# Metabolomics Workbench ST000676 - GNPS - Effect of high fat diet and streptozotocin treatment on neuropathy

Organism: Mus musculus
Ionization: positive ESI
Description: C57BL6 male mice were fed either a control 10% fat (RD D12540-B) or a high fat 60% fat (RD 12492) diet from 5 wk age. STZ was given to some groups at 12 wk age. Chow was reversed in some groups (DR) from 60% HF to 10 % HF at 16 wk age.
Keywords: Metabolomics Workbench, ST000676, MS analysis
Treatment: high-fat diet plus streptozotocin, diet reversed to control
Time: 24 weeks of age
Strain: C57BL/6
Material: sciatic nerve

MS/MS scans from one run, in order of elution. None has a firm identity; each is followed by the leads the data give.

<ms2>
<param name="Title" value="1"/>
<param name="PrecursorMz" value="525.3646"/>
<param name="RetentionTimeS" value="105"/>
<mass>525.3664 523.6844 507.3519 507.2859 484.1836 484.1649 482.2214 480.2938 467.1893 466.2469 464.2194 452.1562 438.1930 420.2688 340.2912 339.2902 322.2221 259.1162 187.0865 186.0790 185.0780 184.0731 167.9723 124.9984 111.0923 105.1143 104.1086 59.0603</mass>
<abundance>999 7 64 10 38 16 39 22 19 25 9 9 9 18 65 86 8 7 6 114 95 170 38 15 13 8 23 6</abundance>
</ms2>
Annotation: Mass differences fit H2O to 507.3519. Fragments with one fitting formula: 111.0923 C6H11N2+. No formula scored well. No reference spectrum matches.

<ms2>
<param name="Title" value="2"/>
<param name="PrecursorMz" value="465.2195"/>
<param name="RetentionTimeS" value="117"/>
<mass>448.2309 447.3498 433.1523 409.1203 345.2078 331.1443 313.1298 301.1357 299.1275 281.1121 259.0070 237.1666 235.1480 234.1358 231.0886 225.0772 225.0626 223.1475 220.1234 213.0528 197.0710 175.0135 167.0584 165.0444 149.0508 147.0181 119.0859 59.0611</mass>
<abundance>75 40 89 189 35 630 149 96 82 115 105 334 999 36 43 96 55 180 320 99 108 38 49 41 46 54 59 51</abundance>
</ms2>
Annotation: Fragments with one fitting formula: 119.0859 C9H11+, 59.0611 C2H7N2+. No formula scored well. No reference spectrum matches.

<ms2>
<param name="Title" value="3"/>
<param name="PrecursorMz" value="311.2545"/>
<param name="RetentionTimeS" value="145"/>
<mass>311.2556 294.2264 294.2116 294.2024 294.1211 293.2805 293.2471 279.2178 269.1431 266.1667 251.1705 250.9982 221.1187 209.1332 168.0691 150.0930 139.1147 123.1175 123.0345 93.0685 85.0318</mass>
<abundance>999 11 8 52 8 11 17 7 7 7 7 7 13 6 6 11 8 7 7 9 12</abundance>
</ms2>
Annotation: Composition C17H36NaO3+; not identified further. Another ion of the same compound would help confirm this.

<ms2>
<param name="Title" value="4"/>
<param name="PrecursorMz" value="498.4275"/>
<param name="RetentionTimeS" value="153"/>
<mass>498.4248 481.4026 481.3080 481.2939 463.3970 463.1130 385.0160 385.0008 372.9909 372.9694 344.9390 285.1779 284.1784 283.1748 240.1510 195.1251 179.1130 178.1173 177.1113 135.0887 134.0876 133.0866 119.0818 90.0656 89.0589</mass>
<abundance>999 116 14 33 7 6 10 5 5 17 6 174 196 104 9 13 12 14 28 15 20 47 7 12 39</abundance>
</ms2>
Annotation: Tentative composition C26H58NO7+. What was isolated is the M+2 isotope of that ion.

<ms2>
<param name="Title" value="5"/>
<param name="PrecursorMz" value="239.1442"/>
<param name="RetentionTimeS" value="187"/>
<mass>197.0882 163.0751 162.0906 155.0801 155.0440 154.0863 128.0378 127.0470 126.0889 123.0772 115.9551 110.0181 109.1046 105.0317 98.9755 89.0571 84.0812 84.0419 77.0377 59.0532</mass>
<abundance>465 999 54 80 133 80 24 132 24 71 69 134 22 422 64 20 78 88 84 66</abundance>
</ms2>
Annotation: Fragments with one fitting formula: 77.0377 C6H5+. No formula scored well. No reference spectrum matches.

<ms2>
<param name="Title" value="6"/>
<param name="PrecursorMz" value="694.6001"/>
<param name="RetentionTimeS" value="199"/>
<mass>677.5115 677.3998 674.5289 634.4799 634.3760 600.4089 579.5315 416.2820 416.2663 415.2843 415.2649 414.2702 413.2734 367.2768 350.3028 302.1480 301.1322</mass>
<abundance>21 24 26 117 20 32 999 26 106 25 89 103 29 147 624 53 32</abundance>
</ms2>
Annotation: Ranked ion formulas (unconfirmed): C42H80NO6+, score 0.43. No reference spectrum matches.

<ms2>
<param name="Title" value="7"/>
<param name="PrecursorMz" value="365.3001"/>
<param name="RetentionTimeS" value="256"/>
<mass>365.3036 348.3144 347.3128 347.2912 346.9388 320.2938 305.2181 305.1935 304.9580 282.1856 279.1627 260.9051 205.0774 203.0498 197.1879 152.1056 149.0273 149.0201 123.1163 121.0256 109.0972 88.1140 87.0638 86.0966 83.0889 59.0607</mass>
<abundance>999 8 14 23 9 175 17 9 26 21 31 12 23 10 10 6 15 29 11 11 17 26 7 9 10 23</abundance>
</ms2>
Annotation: Fragments with one fitting formula: 123.1163 C9H15+, 86.0966 C5H12N+, 59.0607 C2H7N2+. No formula scored well. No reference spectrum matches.

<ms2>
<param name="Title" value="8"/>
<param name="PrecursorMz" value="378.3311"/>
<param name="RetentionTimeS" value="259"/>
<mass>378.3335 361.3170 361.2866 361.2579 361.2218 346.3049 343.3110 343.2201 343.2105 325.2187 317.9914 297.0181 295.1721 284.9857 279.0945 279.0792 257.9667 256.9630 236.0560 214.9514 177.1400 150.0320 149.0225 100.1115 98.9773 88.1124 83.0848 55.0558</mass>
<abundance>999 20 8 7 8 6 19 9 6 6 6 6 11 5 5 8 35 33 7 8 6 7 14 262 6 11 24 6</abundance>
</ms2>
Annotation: Fragments with one fitting formula: 100.1115 C6H14N+, 83.0848 C6H11+. No formula scored well. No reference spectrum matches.

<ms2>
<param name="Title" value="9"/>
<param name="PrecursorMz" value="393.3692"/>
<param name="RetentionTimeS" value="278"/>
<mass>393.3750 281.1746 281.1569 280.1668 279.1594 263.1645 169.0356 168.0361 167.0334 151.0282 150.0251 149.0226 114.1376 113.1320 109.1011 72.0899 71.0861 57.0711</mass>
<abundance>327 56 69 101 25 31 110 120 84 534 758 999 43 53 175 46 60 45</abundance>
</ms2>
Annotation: Fragments with one fitting formula: 113.1320 C8H17+, 109.1011 C8H13+, 71.0861 C5H11+. No formula scored well. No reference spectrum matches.

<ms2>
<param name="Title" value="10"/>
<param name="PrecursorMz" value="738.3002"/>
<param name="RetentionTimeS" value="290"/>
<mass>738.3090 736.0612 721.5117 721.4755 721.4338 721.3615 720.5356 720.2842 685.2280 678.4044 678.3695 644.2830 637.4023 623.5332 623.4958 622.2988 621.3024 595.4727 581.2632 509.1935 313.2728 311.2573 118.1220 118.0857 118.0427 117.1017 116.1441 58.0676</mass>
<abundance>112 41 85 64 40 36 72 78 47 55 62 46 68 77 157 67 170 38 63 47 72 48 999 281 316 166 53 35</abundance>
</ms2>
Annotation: Fragments with one fitting formula: 118.1220 C6H16NO+, 118.0857 C5H12NO2+, 117.1017 C5H13N2O+, 116.1441 C7H18N+. No formula scored well. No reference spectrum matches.

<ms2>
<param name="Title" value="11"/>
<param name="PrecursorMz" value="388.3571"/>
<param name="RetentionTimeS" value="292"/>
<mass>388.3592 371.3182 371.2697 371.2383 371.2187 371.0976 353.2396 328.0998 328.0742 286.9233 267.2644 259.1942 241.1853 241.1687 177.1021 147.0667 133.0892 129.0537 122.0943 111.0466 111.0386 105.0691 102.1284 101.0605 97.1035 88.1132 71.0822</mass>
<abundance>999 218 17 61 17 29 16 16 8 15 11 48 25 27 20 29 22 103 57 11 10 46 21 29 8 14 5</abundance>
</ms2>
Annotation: Fragments with one fitting formula: 105.0691 C8H9+, 102.1284 C6H16N+, 101.0605 C5H9O2+. No formula scored well. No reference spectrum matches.

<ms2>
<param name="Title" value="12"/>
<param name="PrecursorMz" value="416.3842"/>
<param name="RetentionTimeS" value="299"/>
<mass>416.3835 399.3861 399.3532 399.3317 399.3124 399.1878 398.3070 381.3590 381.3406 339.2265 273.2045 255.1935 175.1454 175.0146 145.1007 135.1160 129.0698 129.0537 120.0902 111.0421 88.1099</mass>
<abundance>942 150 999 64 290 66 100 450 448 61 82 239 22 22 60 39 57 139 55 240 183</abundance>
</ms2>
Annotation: Fragments with one fitting formula: 145.1007 C11H13+, 129.0698 C10H9+. No formula scored well. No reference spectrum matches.

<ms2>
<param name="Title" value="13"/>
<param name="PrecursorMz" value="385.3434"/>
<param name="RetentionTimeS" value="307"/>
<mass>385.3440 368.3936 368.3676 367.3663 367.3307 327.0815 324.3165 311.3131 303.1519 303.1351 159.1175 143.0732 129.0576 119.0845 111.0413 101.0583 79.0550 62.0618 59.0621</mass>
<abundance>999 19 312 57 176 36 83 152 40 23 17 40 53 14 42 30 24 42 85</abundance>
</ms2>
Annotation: Mass differences fit H2O to 367.3307. Fragments with one fitting formula: 159.1175 C12H15+, 79.0550 C6H7+. No formula scored well. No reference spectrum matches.

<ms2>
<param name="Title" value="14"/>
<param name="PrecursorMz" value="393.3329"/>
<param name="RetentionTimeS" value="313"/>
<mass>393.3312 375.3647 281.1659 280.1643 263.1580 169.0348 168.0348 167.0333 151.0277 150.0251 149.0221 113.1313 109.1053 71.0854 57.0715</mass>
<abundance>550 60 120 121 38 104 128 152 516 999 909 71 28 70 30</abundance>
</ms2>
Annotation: Fragments with one fitting formula: 113.1313 C8H17+, 71.0854 C5H11+. No formula scored well. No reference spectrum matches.

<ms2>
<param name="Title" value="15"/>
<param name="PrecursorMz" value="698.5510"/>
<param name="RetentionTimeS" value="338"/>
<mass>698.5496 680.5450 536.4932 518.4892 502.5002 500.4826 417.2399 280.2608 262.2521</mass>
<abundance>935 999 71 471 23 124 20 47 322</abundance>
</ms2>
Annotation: A weak lead: HexCer 34:2;O2, C40H75NO8, [M+H]+.
Assigned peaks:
- 698.5496 C40H76NO8+ (precursor)
- 680.5450 C40H74NO7+ loss of H2O
- 518.4892 C34H64NO2+ loss of C6H12O6
- 500.4826 C34H62NO+ loss of C6H14O7
- 262.2521 C18H32N+

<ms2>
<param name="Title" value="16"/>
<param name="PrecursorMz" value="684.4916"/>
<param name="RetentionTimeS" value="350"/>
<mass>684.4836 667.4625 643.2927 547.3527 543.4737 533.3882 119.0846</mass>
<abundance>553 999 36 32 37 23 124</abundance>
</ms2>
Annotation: Mass differences fit NH3 to 667.4625. Fragments with one fitting formula: 119.0846 C9H11+. Ranked ion formulas (unconfirmed): C40H66N3O6+, score 0.19. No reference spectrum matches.

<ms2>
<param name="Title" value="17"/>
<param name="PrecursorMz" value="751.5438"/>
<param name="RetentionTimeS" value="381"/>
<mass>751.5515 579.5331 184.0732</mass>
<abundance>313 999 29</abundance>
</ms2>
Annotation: Tentative composition C40H80O10P+.
Assigned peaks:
- 751.5515 C40H80O10P+ (precursor)
- 579.5331 C37H71O4+ loss of C3H9O6P

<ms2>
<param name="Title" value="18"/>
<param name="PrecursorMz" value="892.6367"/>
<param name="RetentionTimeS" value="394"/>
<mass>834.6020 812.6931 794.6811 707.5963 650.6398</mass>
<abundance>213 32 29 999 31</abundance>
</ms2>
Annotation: Tentative composition C48H92NO11S+. What was isolated is the M+2 isotope of that ion.

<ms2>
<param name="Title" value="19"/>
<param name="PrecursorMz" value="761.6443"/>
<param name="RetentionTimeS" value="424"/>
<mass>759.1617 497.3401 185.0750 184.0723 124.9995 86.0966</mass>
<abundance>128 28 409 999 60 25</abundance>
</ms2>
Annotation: A weak lead: SM 38:1;O2, C43H87N2O6P, [M+H]+. What was isolated is the M+2 isotope of that ion.
